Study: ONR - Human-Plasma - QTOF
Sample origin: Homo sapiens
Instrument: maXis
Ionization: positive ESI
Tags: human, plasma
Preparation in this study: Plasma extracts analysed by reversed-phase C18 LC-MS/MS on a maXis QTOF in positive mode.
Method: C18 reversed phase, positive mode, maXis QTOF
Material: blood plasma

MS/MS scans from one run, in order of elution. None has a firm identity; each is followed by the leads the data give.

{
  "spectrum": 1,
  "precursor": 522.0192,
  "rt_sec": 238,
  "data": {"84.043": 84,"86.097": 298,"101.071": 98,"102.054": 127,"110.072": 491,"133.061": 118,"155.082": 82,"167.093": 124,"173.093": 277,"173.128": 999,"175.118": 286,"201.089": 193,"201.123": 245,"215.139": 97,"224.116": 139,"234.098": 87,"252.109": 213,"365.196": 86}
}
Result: Low-mass fragments fit 173.093 C7H13N2O3+, 155.082 C7H11N2O2+, 102.054 C4H8NO2+, 101.071 C4H9N2O+, 86.097 C5H12N+. Often a marker: 86.097 (leucine or isoleucine immonium); isomers are possible.

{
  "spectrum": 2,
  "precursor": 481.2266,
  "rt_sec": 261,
  "data": {"95.050": [46, "C6H7O+"],"105.036": [92, "C4H9OS+"],"135.081": [999, "C9H11O+"],"136.085": 93,"173.093": 73,"191.104": 133,"209.117": [690, "C12H17O3+"],"210.131": 56,"478.278": 117,"479.273": 47,"481.225": [267, "C25H37O7S+ (precursor)"]}
}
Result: Best ion formula, uncertain: C25H37O7S+.
Possible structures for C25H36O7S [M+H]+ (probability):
  14% CSCC(O)COCC(O)COc1ccc(C(C)(C)c2ccc(OCC(O)CO)cc2)cc1 (in silico)
  86% none of these

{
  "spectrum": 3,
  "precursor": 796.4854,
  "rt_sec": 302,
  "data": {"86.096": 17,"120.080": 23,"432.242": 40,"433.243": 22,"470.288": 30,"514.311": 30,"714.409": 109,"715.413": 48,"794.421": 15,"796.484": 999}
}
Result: Low-mass fragments fit 120.080 C8H10N+, 86.096 C5H12N+. Often a marker: 120.080 (phenylalanine immonium), 86.096 (leucine or isoleucine immonium); isomers are possible.
